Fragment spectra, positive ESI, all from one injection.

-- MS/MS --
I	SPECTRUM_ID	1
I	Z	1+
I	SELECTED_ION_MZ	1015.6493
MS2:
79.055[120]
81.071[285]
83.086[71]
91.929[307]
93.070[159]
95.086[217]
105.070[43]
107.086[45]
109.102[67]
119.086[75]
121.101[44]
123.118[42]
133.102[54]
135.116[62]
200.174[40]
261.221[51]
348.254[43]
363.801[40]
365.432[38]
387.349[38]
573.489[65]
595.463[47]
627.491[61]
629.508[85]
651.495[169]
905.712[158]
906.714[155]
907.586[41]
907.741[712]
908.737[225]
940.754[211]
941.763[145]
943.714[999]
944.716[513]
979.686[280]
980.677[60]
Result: Fragments with one fitting formula: 133.102 C10H13+, 119.086 C9H11+, 109.102 C8H13+, 95.086 C7H11+, 93.070 C7H9+, 83.086 C6H11+, 81.071 C6H9+, 79.055 C6H7+. No confident formula. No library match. RT 15.2 min.

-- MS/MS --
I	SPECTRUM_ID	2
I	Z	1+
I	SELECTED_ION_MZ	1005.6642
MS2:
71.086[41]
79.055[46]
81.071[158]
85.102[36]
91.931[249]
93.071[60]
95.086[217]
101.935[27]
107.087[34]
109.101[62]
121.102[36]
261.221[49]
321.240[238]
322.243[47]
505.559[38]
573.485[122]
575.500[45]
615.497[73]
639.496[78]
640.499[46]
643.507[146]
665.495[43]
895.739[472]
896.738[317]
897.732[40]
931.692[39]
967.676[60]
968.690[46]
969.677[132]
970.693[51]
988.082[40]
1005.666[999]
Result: Fragments with one fitting formula: 121.102 C9H13+, 109.101 C8H13+, 107.087 C8H11+, 95.086 C7H11+, 93.071 C7H9+, 85.102 C6H13+, 81.071 C6H9+, 79.055 C6H7+, 71.086 C5H11+. No confident formula. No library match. RT 15.1 min.

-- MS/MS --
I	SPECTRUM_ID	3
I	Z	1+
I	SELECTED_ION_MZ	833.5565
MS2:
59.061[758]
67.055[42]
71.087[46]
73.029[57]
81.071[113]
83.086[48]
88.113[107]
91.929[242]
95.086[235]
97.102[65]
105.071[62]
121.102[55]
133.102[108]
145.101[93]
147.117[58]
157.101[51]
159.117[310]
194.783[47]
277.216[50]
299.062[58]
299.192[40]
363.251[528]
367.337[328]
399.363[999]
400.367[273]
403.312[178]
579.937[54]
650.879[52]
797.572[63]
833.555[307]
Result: Fragments with one fitting formula: 133.102 C10H13+, 121.102 C9H13+, 105.071 C8H9+, 97.102 C7H13+, 95.086 C7H11+, 88.113 C5H14N+, 81.071 C6H9+, 73.029 C3H5O2+, 59.061 C2H7N2+. No confident formula. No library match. RT 15.5 min.

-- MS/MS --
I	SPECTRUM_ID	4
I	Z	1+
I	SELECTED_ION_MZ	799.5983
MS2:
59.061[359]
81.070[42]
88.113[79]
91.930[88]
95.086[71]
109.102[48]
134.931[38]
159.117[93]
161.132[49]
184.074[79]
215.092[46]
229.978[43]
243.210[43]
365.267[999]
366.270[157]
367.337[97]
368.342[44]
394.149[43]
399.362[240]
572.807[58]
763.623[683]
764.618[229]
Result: Ion formula probably C44H84N2O8P+. This ion alone may not settle the call. RT 15.4 min.

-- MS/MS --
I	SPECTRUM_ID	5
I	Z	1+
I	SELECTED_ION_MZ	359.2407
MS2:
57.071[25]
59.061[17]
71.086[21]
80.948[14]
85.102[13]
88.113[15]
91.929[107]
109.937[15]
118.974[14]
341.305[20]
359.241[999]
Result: Composition C17H36NaO6+; not identified further. This ion alone may not settle the call. RT 15.4 min.

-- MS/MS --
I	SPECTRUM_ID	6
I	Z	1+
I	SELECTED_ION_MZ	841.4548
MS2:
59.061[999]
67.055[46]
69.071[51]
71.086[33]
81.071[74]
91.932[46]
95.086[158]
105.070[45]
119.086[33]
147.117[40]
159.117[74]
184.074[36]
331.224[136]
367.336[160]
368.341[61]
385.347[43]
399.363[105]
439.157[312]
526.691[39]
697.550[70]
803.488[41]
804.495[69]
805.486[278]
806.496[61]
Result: Fragments with one fitting formula: 95.086 C7H11+, 81.071 C6H9+, 69.071 C5H9+, 59.061 C2H7N2+. No confident formula. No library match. RT 15.5 min.

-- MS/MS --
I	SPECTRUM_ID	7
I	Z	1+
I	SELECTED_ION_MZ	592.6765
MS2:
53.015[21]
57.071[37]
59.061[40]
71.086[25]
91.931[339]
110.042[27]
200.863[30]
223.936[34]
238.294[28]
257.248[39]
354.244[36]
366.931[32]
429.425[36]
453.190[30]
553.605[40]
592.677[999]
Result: Fragments with one fitting formula: 71.086 C5H11+, 59.061 C2H7N2+, 57.071 C4H9+. No confident formula. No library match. RT 15.2 min.

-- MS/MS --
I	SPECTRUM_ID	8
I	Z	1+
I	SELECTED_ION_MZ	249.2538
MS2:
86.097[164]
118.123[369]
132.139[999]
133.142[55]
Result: Fragments with one fitting formula: 132.139 C7H18NO+, 118.123 C6H16NO+. No confident formula. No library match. RT 15.2 min.

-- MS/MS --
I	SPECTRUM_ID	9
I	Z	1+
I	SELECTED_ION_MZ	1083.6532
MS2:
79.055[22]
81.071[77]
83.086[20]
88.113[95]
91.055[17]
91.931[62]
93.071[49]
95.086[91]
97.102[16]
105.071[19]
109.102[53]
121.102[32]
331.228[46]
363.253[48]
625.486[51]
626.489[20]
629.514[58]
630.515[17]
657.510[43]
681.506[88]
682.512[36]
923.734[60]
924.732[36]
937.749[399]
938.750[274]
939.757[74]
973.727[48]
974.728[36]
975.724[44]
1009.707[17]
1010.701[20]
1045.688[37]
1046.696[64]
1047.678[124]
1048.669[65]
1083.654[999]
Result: Precursor loses HCl to 1047.678. Fragments with one fitting formula: 121.102 C9H13+, 109.102 C8H13+, 95.086 C7H11+, 93.071 C7H9+, 88.113 C5H14N+, 83.086 C6H11+, 81.071 C6H9+, 79.055 C6H7+. No confident formula. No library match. RT 15.3 min.

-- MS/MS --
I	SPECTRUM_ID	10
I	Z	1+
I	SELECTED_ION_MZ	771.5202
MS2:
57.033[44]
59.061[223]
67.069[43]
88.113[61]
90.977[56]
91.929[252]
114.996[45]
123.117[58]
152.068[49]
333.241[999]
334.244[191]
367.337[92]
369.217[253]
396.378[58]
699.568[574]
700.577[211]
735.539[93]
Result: Fragments with one fitting formula: 123.117 C9H15+, 88.113 C5H14N+, 59.061 C2H7N2+. No confident formula. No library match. RT 15.4 min.

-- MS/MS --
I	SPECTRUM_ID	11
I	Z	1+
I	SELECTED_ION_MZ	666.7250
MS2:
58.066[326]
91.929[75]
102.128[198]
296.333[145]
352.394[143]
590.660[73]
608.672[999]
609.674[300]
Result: Fragments with one fitting formula: 102.128 C6H16N+, 58.066 C3H8N+. No confident formula. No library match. RT 15.4 min.

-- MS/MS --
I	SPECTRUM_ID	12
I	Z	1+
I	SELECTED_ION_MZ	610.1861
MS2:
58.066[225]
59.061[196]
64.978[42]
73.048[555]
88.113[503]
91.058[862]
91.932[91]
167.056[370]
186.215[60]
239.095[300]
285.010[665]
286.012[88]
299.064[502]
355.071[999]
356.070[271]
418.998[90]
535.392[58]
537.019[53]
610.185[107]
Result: Likely siloxane background ion. RT 15.2 min.

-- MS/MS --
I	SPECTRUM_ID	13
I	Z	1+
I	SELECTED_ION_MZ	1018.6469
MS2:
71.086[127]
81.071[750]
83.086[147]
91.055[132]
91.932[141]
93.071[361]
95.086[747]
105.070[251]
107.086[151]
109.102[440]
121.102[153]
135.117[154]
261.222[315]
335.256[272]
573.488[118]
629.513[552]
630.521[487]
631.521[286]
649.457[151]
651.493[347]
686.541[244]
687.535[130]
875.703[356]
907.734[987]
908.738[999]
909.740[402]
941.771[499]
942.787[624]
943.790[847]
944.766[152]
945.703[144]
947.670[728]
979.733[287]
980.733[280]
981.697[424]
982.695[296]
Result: Fragments with one fitting formula: 121.102 C9H13+, 109.102 C8H13+, 107.086 C8H11+, 105.070 C8H9+, 95.086 C7H11+, 93.071 C7H9+, 91.055 C7H7+, 83.086 C6H11+, 81.071 C6H9+, 71.086 C5H11+. No confident formula. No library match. RT 15.5 min.

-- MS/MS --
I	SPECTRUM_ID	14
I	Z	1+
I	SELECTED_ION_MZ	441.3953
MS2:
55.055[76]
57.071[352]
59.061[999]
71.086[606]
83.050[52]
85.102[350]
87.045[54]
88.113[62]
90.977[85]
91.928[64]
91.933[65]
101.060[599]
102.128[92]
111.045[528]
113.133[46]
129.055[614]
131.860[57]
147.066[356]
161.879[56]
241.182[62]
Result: Ion C27H53O4+, likely [M+H]+ of C27H52O4; structure open. RT 15.2 min.
Assigned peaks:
241.182 C14H25O3+
147.066 C6H11O4+
129.055 C6H9O3+
113.133 C8H17+
111.045 C6H7O2+
101.060 C5H9O2+
87.045 C4H7O2+
85.102 C6H13+
83.050 C5H7O+
71.086 C5H11+
57.071 C4H9+
55.055 C4H7+
Ranked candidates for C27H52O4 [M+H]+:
CCCCCCCCCCCCCOC(=O)CCCCC(=O)OCCCCCCCC (in silico), p=14%
none of these, p=86%

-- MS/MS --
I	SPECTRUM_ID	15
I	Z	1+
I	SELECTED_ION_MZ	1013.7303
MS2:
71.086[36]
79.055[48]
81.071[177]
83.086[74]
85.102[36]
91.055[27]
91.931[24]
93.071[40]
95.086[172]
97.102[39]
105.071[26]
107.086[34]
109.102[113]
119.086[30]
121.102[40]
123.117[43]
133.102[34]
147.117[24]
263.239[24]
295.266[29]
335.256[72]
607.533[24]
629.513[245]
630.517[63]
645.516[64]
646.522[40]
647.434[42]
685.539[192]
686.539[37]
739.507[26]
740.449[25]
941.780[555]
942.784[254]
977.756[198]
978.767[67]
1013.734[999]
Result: Precursor loses HCl to 977.756. Fragments with one fitting formula: 133.102 C10H13+, 123.117 C9H15+, 121.102 C9H13+, 119.086 C9H11+, 109.102 C8H13+, 107.086 C8H11+, 97.102 C7H13+, 95.086 C7H11+, 93.071 C7H9+, 85.102 C6H13+, 83.086 C6H11+, 81.071 C6H9+, 79.055 C6H7+, 71.086 C5H11+. No confident formula. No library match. RT 15.5 min.

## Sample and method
Species: Homo sapiens
MS platform: Q-Exactive
Preparation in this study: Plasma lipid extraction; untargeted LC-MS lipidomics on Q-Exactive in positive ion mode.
Material: plasma
Method: positive mode LC-MS, Q-Exactive
Clinical group: early-stage lung cancer
Title: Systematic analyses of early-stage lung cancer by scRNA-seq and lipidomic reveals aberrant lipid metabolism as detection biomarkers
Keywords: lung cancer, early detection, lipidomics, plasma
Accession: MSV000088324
